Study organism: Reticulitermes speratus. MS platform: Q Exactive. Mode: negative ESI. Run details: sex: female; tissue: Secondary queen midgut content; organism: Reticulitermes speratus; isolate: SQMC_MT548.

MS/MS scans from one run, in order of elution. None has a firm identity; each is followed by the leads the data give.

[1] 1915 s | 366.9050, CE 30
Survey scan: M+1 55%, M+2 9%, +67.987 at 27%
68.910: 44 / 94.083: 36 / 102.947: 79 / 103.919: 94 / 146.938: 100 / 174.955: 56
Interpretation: Reads as inorganic or metal-containing ion. Confidence 0.65.

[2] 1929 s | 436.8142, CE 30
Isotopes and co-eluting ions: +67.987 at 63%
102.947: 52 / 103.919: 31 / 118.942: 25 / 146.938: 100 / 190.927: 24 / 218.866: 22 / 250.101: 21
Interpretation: Reads as inorganic or metal-containing ion. Confidence 0.65.

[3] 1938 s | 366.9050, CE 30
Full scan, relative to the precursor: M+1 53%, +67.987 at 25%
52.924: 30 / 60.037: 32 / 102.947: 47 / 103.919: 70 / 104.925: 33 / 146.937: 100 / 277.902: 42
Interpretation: Reads as inorganic or metal-containing ion. Confidence 0.65.
